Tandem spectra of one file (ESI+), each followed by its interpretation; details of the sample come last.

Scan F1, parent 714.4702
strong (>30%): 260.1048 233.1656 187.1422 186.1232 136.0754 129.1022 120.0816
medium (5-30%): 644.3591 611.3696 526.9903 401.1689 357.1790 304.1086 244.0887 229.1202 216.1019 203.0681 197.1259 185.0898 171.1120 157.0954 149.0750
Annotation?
By mass alone: 120.0816 C8H10N+. Often a marker: 120.0816 (phenylalanine immonium); isomers are possible. tR 335 s.

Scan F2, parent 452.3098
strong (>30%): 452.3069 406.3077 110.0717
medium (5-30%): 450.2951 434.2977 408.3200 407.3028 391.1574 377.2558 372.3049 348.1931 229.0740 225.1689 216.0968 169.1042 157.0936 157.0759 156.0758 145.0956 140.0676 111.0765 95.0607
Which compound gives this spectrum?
Ion C24H42N3O5+, likely [M+H]+ of C24H41N3O5; structure open. tR 336 s.
Possible structures for C24H41N3O5 [M+H]+ (probability): O=C(O)CCCCCCCCCCCCCCCCC(=O)NC(Cc1cnc[nH]1)C(=O)O (in silico) 0.10 | none of these 0.90
Fragment ions: 452.3069 C24H42N3O5+ precursor | 434.2977 C24H40N3O4+ (loss of H2O) | 408.3200 C23H42N3O3+ (loss of CO2) | 406.3077 C23H40N3O3+ (loss of CH2O2) | 377.2558 C22H35NO4+• | 348.1931 C20H28O5+• | 216.0968 C8H14N3O4+ | 157.0759 C10H9N2+ | 156.0758 C6H10N3O2+ | 145.0956 C6H13N2O2+ | 110.0717 C5H8N3+ | 95.0607 C5H7N2+

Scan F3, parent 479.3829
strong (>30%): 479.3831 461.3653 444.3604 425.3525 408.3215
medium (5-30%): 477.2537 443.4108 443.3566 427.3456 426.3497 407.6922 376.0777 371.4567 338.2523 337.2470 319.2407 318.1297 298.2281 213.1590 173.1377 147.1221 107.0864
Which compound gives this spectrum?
Tentative composition C28H51N2O4+. tR 336 s.

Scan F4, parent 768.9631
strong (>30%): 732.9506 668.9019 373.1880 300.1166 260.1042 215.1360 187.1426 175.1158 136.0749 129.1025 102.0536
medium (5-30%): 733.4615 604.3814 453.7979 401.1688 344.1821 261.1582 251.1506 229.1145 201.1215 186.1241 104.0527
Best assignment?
By mass alone: 129.1025 C6H13N2O+, 102.0536 C4H8NO2+. tR 336 s.

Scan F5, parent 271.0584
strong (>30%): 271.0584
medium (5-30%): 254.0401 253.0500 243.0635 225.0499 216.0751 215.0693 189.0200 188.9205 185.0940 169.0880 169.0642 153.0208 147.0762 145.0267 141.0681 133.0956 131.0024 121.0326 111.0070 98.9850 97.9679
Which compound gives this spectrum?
Ion formula C15H11O5+; adduct and structure open. tR 336 s.

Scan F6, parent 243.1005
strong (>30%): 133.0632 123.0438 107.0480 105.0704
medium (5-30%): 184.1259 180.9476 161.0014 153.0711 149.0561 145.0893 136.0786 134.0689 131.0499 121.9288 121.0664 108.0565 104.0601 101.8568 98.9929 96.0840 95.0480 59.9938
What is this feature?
Tentatively Equol, Oc1ccc(C2COc3cc(O)ccc3C2)cc1 (C15H14O3, [M+H]+). tR 337 s.
Possible structures for C15H14O3 [M+H]+ (probability): Equol, Oc1ccc(C2COc3cc(O)ccc3C2)cc1 0.58 | 3-(3-hydroxyphenyl)-3,4-dihydro-2H-1-benzopyran-7-ol, Oc1cccc(C2COc3cc(O)ccc3C2)c1 0.09 | none of these 0.33
Fragment ions: 131.0499 C9H7O+ (loss of C6H8O2) | 123.0438 C7H7O2+ (loss of C8H8O) | 107.0480 C7H7O+ (loss of C8H8O2) | 105.0704 C8H9+ (loss of C7H6O3) | 95.0480 C6H7O+ (loss of C9H8O2)

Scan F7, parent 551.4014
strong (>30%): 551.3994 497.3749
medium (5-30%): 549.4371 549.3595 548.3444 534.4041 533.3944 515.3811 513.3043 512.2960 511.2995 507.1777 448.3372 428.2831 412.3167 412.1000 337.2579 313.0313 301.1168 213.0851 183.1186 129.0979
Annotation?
Tentative composition C31H55N2O6+. A better scan would help confirm this. tR 339 s.

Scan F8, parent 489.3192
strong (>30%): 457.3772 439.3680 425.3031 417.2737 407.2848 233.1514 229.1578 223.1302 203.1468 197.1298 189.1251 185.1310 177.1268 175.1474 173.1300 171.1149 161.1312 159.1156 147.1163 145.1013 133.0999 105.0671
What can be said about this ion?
Ion formula C29H45O6+; adduct and structure open. A better scan would help confirm this. tR 341 s.

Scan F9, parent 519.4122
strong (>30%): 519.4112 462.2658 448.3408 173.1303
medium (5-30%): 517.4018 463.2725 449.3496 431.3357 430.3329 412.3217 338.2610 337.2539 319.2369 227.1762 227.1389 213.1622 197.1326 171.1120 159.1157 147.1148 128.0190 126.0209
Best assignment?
Unknown. tR 346 s.

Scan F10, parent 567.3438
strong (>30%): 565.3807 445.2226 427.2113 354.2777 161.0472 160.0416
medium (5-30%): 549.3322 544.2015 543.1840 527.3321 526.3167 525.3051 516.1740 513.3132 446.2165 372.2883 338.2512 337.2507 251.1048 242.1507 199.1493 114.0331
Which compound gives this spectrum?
Neutral losses: H2O to 549.3322, 3 H2O to 513.3132. tR 350 s.

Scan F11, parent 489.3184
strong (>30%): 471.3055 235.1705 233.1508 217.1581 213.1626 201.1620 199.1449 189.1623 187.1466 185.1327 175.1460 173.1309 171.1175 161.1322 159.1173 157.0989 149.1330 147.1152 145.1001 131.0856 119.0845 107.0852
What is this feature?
Ion C29H45O6+, likely [M+H]+ of C29H44O6; structure open. tR 368 s.
Possible structures for C29H44O6 [M+H]+ (probability): CC1(C)CCC2(C(=O)O)CCC3=C(CCC4C3(C)CCC3C4(C)CC(O)C(O)C3(C)C(=O)O)C2C1 0.30 | none of these 0.70
Fragment ions: 217.1581 C15H21O+ | 213.1626 C16H21+ | 201.1620 C15H21+ | 189.1623 C14H21+ | 187.1466 C14H19+ | 185.1327 C14H17+ | 173.1309 C13H17+ | 171.1175 C13H15+ | 161.1322 C12H17+ | 159.1173 C12H15+ | 149.1330 C11H17+ | 147.1152 C11H15+ | 145.1001 C11H13+ | 131.0856 C10H11+ | 119.0845 C9H11+ | 107.0852 C8H11+

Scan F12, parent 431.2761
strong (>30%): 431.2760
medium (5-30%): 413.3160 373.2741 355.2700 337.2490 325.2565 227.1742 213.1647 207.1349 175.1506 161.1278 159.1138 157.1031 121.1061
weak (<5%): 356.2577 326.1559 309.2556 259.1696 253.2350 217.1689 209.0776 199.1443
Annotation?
Tentative composition C24H40NaO5+. tR 372 s.

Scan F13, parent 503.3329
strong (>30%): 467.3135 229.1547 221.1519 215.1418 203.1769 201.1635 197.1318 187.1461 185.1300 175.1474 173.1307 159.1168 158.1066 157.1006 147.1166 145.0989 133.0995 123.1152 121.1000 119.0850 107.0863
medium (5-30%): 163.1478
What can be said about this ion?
Ion formula C30H47O6+; adduct and structure open. Class: Prenol lipids. tR 381 s.
Fragment ions: 467.3135 C30H43O4+ (loss of 2 H2O) | 221.1519 C14H21O2+ | 215.1418 C15H19O+ | 201.1635 C15H21+ | 197.1318 C15H17+ | 175.1474 C13H19+ | 173.1307 C13H17+ | 163.1478 C12H19+ | 159.1168 C12H15+ | 157.1006 C12H13+ | 147.1166 C11H15+ | 121.1000 C9H13+ | 119.0850 C9H11+ | 107.0863 C8H11+

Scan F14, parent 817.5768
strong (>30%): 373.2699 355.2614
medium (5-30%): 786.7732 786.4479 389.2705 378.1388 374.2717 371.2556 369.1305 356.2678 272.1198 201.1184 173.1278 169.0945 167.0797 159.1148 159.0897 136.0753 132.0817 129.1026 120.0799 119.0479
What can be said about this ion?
By mass alone: 129.1026 C6H13N2O+, 120.0799 C8H10N+. Often a marker: 120.0799 (phenylalanine immonium); isomers are possible. tR 381 s.

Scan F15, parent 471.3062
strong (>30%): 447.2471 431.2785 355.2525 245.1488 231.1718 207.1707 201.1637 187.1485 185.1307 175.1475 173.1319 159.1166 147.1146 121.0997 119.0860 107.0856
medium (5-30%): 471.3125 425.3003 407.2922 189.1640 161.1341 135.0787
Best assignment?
Tentative composition C29H43O5+. A better scan would help confirm this. tR 382 s.
Fragment ions: 471.3125 C29H43O5+ precursor | 431.2785 C26H39O5+ (loss of C3H4) | 407.2922 C28H39O2+ (loss of CH2O2 + H2O) | 201.1637 C15H21+ | 189.1640 C14H21+ | 187.1485 C14H19+ | 185.1307 C14H17+ | 175.1475 C13H19+ | 173.1319 C13H17+ | 159.1166 C12H15+ | 121.0997 C9H13+ | 119.0860 C9H11+ | 107.0856 C8H11+

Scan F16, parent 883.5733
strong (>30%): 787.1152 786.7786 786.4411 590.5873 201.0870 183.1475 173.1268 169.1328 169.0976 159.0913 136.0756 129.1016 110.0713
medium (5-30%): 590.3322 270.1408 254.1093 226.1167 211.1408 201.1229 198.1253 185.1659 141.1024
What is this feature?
By mass alone: 141.1024 C7H13N2O+. tR 384 s.

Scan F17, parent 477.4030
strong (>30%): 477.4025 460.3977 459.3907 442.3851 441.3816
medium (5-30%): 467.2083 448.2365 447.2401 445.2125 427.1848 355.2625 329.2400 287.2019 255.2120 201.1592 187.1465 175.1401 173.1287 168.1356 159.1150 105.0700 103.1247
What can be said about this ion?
Tentative composition C29H53N2O3+. tR 385 s.

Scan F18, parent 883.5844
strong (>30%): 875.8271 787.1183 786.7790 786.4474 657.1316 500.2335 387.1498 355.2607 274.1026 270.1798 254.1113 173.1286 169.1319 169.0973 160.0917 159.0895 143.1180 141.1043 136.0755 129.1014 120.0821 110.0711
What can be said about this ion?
By mass alone: 143.1180 C7H15N2O+. tR 386 s.

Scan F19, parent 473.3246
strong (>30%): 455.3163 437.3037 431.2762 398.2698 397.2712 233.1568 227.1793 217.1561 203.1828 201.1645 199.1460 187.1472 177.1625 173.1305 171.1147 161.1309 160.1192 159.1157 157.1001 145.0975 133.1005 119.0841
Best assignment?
Tentative composition C29H45O5+. Some main peaks are unassigned, so the spectrum may be mixed. tR 390 s.

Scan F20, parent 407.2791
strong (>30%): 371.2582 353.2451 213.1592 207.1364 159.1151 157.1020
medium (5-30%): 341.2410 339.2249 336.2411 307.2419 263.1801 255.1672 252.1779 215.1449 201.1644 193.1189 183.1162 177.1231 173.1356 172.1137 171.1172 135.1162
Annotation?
Ion formula C24H39O5+; adduct and structure open. Some main peaks are unassigned, so the spectrum may be mixed. tR 395 s.

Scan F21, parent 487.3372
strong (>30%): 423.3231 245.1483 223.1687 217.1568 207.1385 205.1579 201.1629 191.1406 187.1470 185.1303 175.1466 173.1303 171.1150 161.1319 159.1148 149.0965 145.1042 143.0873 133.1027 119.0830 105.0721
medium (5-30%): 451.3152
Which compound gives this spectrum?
Tentative composition C30H47O5+. Some main peaks are unassigned, so the spectrum may be mixed. tR 399 s.

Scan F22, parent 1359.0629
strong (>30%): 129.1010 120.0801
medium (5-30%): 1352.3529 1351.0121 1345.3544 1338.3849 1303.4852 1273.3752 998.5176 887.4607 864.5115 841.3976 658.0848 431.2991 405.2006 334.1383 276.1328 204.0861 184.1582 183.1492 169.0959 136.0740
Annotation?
By mass alone: 120.0801 C8H10N+. Often a marker: 120.0801 (phenylalanine immonium); isomers are possible. tR 400 s.

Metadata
Source: Mus musculus
Instrument: maXis
Preparation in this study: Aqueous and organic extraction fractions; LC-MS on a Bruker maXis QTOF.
Extract: aqueous
Data set: Mouse dataset
